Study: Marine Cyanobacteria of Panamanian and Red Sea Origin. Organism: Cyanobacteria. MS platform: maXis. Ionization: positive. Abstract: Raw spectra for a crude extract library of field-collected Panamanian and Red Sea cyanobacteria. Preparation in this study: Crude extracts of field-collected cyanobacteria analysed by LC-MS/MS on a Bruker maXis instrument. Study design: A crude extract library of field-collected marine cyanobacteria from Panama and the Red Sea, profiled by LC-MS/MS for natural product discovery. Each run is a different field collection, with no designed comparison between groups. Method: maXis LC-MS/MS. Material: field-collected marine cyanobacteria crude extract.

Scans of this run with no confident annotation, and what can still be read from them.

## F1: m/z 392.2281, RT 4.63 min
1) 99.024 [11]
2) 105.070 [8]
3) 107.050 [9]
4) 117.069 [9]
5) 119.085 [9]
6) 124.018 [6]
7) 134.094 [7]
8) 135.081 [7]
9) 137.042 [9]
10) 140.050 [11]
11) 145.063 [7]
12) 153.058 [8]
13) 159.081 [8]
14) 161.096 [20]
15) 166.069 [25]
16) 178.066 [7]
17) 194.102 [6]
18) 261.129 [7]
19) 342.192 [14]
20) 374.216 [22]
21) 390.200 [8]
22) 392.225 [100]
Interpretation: Ion formula probably C22H34NO3S+.
Peaks: 392.225 C22H34NO3S+ (precursor); 374.216 C22H32NO2S+ (H2O lost); 342.192 C21H28NOS+ (CH6O2 lost); 261.129 C16H21OS+; 194.102 C11H16NS+; 178.066 C13H8N+; 166.069 C9H12NS+; 161.096 C11H13O+; 159.081 C11H11O+; 153.058 C5H13O3S+; 145.063 C10H9O+; 140.050 C10H6N+; 137.042 C8H9S+; 135.081 C9H11O+; 119.085 C9H11+; 117.069 C9H9+; 107.050 C7H7O+; 105.070 C8H9+

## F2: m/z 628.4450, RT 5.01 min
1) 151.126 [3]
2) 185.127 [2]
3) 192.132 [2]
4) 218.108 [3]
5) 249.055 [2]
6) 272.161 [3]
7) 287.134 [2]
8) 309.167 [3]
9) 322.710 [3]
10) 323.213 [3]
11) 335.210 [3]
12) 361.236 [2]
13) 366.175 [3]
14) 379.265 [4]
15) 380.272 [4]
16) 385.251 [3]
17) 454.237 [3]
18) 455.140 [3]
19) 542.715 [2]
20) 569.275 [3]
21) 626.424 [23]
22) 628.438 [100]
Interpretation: Composition C33H59N5NaO5+; not identified further. This ion alone may not settle the call.

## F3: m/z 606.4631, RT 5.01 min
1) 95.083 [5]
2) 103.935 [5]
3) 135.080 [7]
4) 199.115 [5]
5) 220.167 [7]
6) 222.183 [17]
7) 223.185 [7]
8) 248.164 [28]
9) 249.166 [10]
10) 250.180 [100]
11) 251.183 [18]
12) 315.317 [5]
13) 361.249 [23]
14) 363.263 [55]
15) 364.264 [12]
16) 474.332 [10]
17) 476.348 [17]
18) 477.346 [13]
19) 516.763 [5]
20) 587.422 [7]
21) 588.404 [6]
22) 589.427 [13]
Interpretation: Tentatively dragonamide B, C#CCCCCC(C)C(=O)N(C)C(C(=O)N(C)C(C(=O)N(C)C(C(=O)N(C)C(C(N)=O)C(C)C)C(C)C)C(C)C)C(C)C or a related isomer (C33H59N5O5, [M+H]+). Class: Carboxylic acids and derivatives.
Structure candidates, most likely first: dragonamide B, C#CCCCCC(C)C(=O)N(C)C(C(=O)N(C)C(C(=O)N(C)C(C(=O)N(C)C(C(N)=O)C(C)C)C(C)C)C(C)C)C(C)C as [M+H]+, p=0.36; C#CCCCCC(C)C(=O)N(C)C(C(=O)N(C)C(C(=O)N(C)C(C(=O)N1CCCC1C(C)=O)C(C)C)C(C)C)C(C)C as [M+NH4]+ (in silico), p=0.06; none of these, p=0.58
Peaks: 589.427 C33H57N4O5+ (NH3 lost); 474.332 C27H44N3O4+; 250.180 C15H24NO2+; 248.164 C15H22NO2+; 220.167 C9H22N3O3+; 135.080 C9H11O+

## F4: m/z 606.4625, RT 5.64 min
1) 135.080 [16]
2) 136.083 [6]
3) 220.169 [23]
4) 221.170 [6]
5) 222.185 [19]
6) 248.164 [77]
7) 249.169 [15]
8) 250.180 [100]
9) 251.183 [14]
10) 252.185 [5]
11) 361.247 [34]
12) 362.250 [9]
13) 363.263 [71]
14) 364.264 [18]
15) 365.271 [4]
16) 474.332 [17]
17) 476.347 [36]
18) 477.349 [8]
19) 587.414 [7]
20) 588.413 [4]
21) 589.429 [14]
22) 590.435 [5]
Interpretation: Tentatively dragonamide B, C#CCCCCC(C)C(=O)N(C)C(C(=O)N(C)C(C(=O)N(C)C(C(=O)N(C)C(C(N)=O)C(C)C)C(C)C)C(C)C)C(C)C or a related isomer (C33H59N5O5, [M+H]+).
Structure candidates, most likely first: dragonamide B, C#CCCCCC(C)C(=O)N(C)C(C(=O)N(C)C(C(=O)N(C)C(C(=O)N(C)C(C(N)=O)C(C)C)C(C)C)C(C)C)C(C)C as [M+H]+, p=0.31; C#CCCCCC(C)C(=O)N(C)C(C(=O)N(C)C(C(=O)N(C)C(C(=O)N1CCCC1C(C)=O)C(C)C)C(C)C)C(C)C as [M+NH4]+ (in silico), p=0.06; none of these, p=0.63
Peaks: 589.429 C33H57N4O5+ (NH3 lost); 474.332 C27H44N3O4+; 250.180 C15H24NO2+; 248.164 C15H22NO2+; 222.185 C14H24NO+; 220.169 C14H22NO+; 135.080 C9H11O+

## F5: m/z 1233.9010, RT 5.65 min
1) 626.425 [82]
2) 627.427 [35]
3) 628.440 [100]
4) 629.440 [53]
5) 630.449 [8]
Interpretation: Composition C66H118N10NaO10+; not identified further. This ion alone may not settle the call. Some main peaks are unassigned, so the spectrum may be mixed.

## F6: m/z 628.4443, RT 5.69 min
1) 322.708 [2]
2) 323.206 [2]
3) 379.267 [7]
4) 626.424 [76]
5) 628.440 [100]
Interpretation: Composition C33H59N5NaO5+; not identified further. This ion alone may not settle the call.

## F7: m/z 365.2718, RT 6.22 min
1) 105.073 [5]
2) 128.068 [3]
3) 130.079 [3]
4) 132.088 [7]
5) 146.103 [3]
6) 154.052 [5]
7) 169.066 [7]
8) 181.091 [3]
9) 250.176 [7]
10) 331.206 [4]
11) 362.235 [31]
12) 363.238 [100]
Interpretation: Ion formula probably C22H37O4+. This ion alone may not settle the call. Some main peaks are unassigned, so the spectrum may be mixed.

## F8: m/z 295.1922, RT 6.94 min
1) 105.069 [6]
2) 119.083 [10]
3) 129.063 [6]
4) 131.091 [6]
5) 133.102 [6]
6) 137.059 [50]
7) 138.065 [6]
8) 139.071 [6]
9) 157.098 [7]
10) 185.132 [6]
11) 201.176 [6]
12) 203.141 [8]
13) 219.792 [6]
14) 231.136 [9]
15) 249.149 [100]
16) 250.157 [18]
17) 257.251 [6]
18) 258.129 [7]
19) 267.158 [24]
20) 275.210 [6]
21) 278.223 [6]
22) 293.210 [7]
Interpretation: Ion formula probably C17H27O4+.
Peaks: 267.158 C15H23O4+ (C2H4 lost); 249.149 C15H21O3+ (C2H6O lost); 231.136 C15H19O2+ (C2H8O2 lost); 203.141 C14H19O+ (C3H8O3 lost); 185.132 C14H17+; 137.059 C8H9O2+; 133.102 C10H13+; 105.069 C8H9+

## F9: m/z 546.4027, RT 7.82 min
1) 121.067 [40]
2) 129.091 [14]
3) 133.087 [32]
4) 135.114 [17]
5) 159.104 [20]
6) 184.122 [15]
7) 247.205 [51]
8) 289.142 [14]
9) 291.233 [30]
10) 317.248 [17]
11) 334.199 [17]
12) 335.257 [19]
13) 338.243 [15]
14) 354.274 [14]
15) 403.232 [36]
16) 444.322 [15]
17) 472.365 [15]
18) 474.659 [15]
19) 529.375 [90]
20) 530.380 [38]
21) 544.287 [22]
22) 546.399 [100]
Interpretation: Ion formula probably C29H56NO8+.
Peaks: 546.399 C29H56NO8+ (precursor); 529.375 C29H53O8+ (NH3 lost); 472.365 C26H50NO6+ (C3H6O2 lost); 403.232 C20H35O8+; 291.233 C19H31O2+; 289.142 C17H21O4+; 247.205 C17H27O+; 129.091 C7H13O2+; 121.067 C8H9O+

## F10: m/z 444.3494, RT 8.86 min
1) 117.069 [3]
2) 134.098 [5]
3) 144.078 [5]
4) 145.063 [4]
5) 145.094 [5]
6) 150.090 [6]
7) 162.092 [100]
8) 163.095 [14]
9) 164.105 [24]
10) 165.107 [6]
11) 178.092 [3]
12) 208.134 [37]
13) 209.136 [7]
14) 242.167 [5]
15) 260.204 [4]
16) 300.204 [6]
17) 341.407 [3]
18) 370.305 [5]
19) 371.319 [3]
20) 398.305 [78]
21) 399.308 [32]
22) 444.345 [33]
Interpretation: Ion formula probably C28H46NO3+.
Peaks: 444.345 C28H46NO3+ (precursor); 398.305 C26H40NO2+ (C2H6O lost); 208.134 C12H18NO2+; 162.092 C10H12NO+; 150.090 C9H12NO+; 145.063 C10H9O+; 134.098 C9H12N+

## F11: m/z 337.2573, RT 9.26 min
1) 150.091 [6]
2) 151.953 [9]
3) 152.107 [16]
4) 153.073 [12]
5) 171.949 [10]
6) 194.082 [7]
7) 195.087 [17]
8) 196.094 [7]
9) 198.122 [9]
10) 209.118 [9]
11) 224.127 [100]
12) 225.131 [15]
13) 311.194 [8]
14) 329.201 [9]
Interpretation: Ion formula probably C20H34NO3+. The selected precursor is its M+1 isotope peak.

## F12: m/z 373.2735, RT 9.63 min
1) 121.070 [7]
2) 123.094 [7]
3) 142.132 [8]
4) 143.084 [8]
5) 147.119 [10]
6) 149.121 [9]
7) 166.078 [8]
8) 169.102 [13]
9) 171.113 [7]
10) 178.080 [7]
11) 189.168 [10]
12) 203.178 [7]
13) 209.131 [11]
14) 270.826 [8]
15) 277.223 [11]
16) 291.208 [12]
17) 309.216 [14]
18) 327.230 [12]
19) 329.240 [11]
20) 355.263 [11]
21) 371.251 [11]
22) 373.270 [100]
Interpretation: Ion formula probably C24H37O3+.

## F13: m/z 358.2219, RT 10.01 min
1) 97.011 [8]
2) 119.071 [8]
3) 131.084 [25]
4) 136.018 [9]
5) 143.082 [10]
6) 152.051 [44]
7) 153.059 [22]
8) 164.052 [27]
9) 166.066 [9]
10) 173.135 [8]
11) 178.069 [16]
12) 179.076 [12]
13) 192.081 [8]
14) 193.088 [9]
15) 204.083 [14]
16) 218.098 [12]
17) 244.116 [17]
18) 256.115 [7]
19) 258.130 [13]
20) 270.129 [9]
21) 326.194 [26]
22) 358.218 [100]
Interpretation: C22H32NOS+; most likely C22H31NOS as [M+H]+. No structure assigned. This scan alone may not settle the call.
Structure candidates for C22H31NOS [M+H]+, most likely first: C=CCC(CCC=CC=CCCC=Cc1csc(C2CC2C)n1)OC (in silico), p=0.08; C=CCC(O)CCC(C)=CC=CCCC=Cc1csc(C2CC2C)n1, p=0.07; none of these, p=0.85
Peaks: 358.218 C22H32NOS+ (precursor); 326.194 C21H28NS+ (CH4O lost); 270.129 C17H20NS+ (C5H12O lost); 258.130 C16H20NS+; 256.115 C16H18NS+; 244.116 C15H18NS+; 218.098 C13H16NS+; 204.083 C12H14NS+; 192.081 C14H10N+; 178.069 C10H12NS+; 173.135 C10H21S+; 166.066 C12H8N+; 164.052 C9H10NS+; 152.051 C11H6N+; 131.084 C10H11+; 97.011 C5H5S+

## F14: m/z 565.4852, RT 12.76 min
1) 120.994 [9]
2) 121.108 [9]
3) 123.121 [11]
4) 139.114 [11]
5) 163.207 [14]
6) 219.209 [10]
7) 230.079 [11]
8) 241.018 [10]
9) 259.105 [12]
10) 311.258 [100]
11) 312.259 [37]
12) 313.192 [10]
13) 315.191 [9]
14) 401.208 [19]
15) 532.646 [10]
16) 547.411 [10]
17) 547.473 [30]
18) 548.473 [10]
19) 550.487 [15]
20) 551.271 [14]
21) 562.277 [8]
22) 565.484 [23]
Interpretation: Ion formula probably C35H65O5+.

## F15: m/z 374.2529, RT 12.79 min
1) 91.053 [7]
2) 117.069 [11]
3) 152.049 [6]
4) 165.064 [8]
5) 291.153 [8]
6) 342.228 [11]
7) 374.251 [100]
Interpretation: [M+H]+ of C23H35NOS; best candidate, uncertain: Curacin A, C=CCC(CCC(C)=CC=CCCC=CC1CSC(C2CC2C)=N1)OC.
Structure candidates for C23H35NOS [M+H]+, most likely first: Curacin A, C=CCC(CCC(C)=CC=CCCC=CC1CSC(C2CC2C)=N1)OC, p=0.51; C=CCCC1=NC(C=CCCC=CC=C(C)CCC(CC=C)OC)CS1, p=0.03; none of these, p=0.46
Peaks: 374.251 C23H36NOS+ (precursor); 342.228 C22H32NS+ (CH4O lost); 152.049 C11H6N+; 117.069 C9H9+; 91.053 C7H7+
